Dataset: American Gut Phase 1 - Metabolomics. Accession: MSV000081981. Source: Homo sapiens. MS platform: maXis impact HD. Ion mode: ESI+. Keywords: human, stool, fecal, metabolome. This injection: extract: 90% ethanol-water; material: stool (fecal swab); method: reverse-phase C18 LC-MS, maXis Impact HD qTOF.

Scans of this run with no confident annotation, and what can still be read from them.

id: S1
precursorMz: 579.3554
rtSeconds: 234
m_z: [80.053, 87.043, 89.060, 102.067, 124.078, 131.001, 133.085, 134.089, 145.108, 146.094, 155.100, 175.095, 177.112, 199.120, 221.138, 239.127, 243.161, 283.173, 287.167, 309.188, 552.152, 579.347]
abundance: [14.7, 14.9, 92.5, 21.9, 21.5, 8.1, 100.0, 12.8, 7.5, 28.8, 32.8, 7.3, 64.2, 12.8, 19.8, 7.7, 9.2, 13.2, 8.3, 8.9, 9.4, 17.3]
Ion formula probably C32H51O9+. This scan alone may not settle the call.
Annotated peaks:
  579.347: C32H51O9+ precursor
  283.173: C12H27O7+
  239.127: C13H19O4+
  175.095: C8H15O4+
  87.043: C4H7O2+

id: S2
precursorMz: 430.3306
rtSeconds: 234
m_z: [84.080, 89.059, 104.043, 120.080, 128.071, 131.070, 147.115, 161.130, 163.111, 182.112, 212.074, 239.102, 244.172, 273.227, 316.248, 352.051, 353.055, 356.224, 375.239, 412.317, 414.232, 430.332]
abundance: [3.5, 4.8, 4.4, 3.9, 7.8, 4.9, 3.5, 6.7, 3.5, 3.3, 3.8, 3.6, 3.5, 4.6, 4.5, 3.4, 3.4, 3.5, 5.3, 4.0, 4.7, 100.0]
Ion formula probably C27H44NO3+.

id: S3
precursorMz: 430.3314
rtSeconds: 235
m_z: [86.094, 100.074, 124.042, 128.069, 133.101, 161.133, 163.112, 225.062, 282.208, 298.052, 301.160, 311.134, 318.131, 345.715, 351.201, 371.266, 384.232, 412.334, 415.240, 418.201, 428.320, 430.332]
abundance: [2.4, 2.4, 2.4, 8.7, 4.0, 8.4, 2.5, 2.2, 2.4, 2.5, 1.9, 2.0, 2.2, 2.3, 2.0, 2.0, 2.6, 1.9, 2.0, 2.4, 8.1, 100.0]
Ion formula probably C27H44NO3+.

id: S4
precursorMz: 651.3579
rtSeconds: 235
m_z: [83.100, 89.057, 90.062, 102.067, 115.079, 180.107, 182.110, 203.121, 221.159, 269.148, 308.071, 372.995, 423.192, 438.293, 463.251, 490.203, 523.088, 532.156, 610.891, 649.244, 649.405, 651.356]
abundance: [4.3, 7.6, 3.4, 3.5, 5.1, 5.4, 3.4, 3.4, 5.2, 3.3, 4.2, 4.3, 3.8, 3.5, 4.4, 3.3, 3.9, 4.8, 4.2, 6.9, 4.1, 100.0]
Ion formula probably C29H56NaO14+. Another ion of the same compound would help confirm this.

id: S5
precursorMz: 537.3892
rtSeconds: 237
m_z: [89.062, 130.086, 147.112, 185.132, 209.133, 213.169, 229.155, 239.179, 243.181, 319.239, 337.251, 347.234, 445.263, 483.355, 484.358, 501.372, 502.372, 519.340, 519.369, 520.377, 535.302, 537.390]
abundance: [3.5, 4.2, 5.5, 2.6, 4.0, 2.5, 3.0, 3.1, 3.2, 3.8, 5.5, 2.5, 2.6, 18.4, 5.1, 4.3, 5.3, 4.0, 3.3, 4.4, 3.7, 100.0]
C30H53N2O6+; most likely C30H52N2O6 as [M+H]+. No structure assigned.

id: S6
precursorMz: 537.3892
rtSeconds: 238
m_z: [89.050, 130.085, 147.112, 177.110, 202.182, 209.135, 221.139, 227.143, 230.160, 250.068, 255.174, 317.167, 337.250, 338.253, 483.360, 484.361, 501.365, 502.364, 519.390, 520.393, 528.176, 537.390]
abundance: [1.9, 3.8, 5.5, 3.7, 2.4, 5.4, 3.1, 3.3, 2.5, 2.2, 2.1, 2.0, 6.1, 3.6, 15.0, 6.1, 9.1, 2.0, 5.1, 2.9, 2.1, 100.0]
Composition C30H53N2O6+; not identified further.

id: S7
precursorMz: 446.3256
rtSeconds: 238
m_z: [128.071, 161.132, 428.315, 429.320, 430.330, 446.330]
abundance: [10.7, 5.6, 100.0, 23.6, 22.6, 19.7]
Composition C27H44NO4+; not identified further. This scan alone may not settle the call.
Annotated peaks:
  446.330: C27H44NO4+ precursor
  428.315: C27H42NO3+ (H2O lost)
  161.132: C12H17+
  128.071: C6H10NO2+

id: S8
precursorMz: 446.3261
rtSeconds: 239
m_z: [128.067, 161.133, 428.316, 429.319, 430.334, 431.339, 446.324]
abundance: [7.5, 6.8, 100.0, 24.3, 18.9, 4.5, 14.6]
Composition C27H44NO4+; not identified further. This scan alone may not settle the call.
Annotated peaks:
  446.324: C27H44NO4+ precursor
  428.316: C27H42NO3+ (H2O lost)
  161.133: C12H17+

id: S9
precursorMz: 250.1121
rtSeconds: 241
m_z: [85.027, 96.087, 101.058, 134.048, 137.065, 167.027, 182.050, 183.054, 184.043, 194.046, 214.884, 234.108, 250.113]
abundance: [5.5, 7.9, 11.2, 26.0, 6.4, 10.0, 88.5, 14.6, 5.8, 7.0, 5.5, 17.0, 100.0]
Ion formula probably C11H16N5S+. Possibly formed in the source.
Annotated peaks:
  250.113: C11H16N5S+ precursor
  182.050: C6H8N5S+ (C5H8 lost)

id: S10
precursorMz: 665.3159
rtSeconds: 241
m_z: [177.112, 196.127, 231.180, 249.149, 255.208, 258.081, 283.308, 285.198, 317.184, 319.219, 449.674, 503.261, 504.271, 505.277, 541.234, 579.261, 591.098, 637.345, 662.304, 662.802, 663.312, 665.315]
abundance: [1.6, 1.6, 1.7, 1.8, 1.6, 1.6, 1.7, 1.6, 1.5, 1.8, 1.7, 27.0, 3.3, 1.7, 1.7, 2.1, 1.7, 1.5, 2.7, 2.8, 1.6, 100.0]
C32H50NaO13+; most likely C32H50O13 as [M+Na]+. No structure assigned. This scan alone may not settle the call.
Candidates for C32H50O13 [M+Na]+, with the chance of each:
  0.26 Steviolbioside, C=C1CC23CCC4C(C)(C(=O)O)CCCC4(C)C2CCC1(OC1OC(CO)C(O)C(O)C1OC1OC(CO)C(O)C(O)C1O)C3
  0.04 CC(C)c1cc2c(c(O)c1OC1OC(CO)C(O)C(O)C1O)C1(C)CCC(OC3OC(CO)C(O)C(O)C3O)C(C)(C)C1CC2
  0.70 something else
Annotated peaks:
  665.315: C32H50NaO13+ precursor
  503.261: C26H40NaO8+ (C6H10O5 lost)
  249.149: C15H21O3+
  177.112: C8H17O4+

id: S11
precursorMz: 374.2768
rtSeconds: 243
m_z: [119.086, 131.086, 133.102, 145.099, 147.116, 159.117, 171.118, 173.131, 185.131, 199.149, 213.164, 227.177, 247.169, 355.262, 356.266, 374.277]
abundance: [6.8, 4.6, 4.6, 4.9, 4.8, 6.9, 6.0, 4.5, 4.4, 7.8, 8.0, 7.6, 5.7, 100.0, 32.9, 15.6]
By mass alone: 159.117 C12H15+, 119.086 C9H11+.

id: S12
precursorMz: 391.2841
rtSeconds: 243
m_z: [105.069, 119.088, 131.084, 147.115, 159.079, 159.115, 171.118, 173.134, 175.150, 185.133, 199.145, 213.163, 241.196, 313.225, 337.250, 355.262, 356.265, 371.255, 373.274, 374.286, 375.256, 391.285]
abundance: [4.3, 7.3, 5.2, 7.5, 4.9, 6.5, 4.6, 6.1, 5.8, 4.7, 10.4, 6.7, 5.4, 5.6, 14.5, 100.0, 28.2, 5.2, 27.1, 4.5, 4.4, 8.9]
Composition C24H39O4+; not identified further. This scan alone may not settle the call.
Annotated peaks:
  391.285: C24H39O4+ precursor
  373.274: C24H37O3+ (H2O lost)
  355.262: C24H35O2+ (2 H2O lost)
  213.163: C16H21+ (C8H18O4 lost)
  131.084: C10H11+
  105.069: C8H9+

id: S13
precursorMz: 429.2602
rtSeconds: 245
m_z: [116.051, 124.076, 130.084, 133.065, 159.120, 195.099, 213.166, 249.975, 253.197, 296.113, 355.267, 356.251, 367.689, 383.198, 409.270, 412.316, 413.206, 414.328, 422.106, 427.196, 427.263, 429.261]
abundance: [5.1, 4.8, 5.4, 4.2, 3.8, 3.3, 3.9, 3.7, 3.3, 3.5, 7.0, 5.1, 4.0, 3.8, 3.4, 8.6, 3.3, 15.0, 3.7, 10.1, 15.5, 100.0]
Composition C24H38NaO5+; not identified further. Another ion of the same compound would help confirm this.

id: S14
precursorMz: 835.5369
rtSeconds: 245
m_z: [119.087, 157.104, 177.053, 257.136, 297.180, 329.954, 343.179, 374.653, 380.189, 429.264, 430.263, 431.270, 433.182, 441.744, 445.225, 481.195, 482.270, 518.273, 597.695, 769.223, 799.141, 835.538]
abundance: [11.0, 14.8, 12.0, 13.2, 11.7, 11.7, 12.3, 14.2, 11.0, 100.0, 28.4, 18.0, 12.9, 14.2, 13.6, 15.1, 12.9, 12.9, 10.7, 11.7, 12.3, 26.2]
Ion formula probably C48H76NaO10+. This scan alone may not settle the call.

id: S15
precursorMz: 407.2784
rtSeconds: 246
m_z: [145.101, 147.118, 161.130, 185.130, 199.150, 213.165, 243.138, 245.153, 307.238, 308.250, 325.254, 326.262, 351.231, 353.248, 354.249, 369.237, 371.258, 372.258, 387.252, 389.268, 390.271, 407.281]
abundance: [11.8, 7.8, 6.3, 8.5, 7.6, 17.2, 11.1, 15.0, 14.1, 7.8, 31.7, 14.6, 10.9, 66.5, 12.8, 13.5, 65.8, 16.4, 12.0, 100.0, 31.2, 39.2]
Likely 3-alpha-7-beta-12-keto, CC(CCC(=O)O)C1CCC2C3C(O)CC4CC(O)CCC4(C)C3CC(=O)C12C or a close isomer (C24H38O5, [M+H]+). Class: Steroids and steroid derivatives. This scan alone may not settle the call.
Candidates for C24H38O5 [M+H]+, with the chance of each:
  0.39 3-alpha-7-beta-12-keto, CC(CCC(=O)O)C1CCC2C3C(O)CC4CC(O)CCC4(C)C3CC(=O)C12C
  0.03 3alpha,12beta-Dihydroxy-11-oxo-5beta-cholan-24-oic Acid, CC(CCC(=O)O)C1CCC2C3CCC4CC(O)CCC4(C)C3C(=O)C(O)C12C
  0.58 something else
Annotated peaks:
  407.281: C24H39O5+ precursor
  389.268: C24H37O4+ (H2O lost)
  371.258: C24H35O3+ (2 H2O lost)
  353.248: C24H33O2+ (3 H2O lost)
  245.153: C16H21O2+ (C8H18O3 lost)
  145.101: C11H13+

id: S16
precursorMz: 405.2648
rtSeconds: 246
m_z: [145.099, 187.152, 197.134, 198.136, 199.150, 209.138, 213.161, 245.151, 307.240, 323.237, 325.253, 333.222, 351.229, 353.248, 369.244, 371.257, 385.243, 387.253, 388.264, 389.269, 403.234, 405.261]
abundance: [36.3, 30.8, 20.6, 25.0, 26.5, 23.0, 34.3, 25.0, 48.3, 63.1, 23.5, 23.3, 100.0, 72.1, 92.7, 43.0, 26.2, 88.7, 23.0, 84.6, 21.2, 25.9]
Composition C24H37O5+; not identified further. This scan alone may not settle the call.

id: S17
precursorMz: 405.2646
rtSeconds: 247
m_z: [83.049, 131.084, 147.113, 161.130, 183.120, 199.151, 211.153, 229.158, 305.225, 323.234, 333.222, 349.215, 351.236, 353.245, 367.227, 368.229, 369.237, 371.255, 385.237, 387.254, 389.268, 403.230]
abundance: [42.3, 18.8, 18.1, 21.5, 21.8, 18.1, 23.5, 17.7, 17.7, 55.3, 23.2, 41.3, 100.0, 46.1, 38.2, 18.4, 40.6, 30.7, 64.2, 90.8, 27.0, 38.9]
Composition C24H37O5+; not identified further. This scan alone may not settle the call.

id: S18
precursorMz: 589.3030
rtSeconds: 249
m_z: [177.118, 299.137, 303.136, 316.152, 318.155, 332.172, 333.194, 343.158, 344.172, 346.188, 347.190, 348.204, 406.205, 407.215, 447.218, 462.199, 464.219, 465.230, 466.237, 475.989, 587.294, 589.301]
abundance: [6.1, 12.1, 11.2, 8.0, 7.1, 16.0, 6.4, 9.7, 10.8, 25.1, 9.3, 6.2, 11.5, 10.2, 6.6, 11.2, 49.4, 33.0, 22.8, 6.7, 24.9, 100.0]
C33H41N4O6+; most likely C33H40N4O6 as [M+H]+. No structure assigned. This scan alone may not settle the call.
Candidates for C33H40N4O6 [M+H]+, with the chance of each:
  0.27 C=CC1=C(C)C(CC2=NC(=Cc3[nH]c(CC4NC(=O)C(C)=C4CC)c(C)c3CCC(=O)O)C(CCC(=O)O)=C2C)NC1=O
  0.03 CCC1=C(C)C(C=c2[nH]c(=Cc3[nH]c(CC4NC(=O)C(C)=C4CC)c(C)c3CCC(=O)O)c(CCC(=O)O)c2C)=NC1=O
  0.03 CCC1=C(C)C(=O)N=C1C=c1[nH]c(=Cc2[nH]c(CC3NC(=O)C(CC)=C3C)c(C)c2CCC(=O)O)c(CCC(=O)O)c1C
  0.67 something else
Annotated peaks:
  466.237: C31H32NO3+ (C2H9N3O3 lost)
  465.230: C31H31NO3+•
  462.199: C26H28N3O5+ (C7H13NO lost)
  407.215: C21H31N2O6+ (C12H10N2 lost)
  406.205: C28H26N2O+•
  348.204: C19H28N2O4+•
  346.188: C19H26N2O4+•
  344.172: C19H24N2O4+•
  333.194: C22H25N2O+
  332.172: C18H24N2O4+•
  316.152: C16H20N4O3+•
  303.136: C21H19O2+
  299.137: C17H19N2O3+

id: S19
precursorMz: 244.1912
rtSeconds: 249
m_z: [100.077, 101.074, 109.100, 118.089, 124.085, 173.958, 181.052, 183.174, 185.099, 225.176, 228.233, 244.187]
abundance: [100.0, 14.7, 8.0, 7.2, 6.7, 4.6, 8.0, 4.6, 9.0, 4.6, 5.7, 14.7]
Ion formula probably C13H26NO3+. This scan alone may not settle the call.

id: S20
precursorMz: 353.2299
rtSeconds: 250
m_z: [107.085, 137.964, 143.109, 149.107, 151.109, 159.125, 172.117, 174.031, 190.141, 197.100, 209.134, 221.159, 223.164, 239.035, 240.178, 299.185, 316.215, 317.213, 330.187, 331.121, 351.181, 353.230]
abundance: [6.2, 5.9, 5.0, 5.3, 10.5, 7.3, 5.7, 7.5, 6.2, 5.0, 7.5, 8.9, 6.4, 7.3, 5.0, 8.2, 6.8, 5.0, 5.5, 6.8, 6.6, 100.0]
Ion formula probably C20H33O5+. This scan alone may not settle the call.

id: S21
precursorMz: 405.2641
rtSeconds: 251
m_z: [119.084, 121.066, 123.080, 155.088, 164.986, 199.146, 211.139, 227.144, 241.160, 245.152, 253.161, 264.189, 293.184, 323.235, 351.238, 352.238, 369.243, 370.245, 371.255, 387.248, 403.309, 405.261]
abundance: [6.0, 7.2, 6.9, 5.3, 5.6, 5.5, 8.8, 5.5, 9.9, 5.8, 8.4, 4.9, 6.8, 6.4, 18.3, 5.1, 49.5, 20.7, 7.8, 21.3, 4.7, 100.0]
C24H37O5+; most likely C24H36O5 as [M+H]+. No structure assigned.

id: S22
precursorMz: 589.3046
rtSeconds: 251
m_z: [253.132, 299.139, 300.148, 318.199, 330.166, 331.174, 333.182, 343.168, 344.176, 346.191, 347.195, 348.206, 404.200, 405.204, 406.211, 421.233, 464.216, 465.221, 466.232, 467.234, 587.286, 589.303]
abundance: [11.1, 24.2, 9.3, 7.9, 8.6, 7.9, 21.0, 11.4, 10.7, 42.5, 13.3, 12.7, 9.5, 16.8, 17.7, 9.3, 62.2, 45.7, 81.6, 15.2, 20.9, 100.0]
C33H41N4O6+; most likely C33H40N4O6 as [M+H]+. No structure assigned. Class: Tetrapyrroles and derivatives.
Candidates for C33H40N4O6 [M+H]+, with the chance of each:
  0.13 CC=C1C(=CC2=NC(=Cc3[nH]c(CC4NC(=O)C(CC)=C4C)c(C)c3CCC(=O)O)C(CCC(=O)O)=C2C)NC(=O)C1C (in silico)
  0.87 something else
Annotated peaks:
  589.303: C33H41N4O6+ precursor
  466.232: C26H32N3O5+ (C7H9NO lost)
  464.216: C26H30N3O5+ (C7H11NO lost)
  421.233: C22H33N2O6+ (C11H8N2 lost)
  406.211: C24H28N3O3+ (C9H13NO3 lost)
  348.206: C22H26N3O+
  346.191: C22H24N3O+
  344.176: C22H22N3O+
  343.168: C24H23O2+
  333.182: C21H23N3O+•
  331.174: C17H23N4O3+
  330.166: C14H24N3O6+
  300.148: C20H18N3+
  299.139: C17H19N2O3+
  253.132: C16H17N2O+
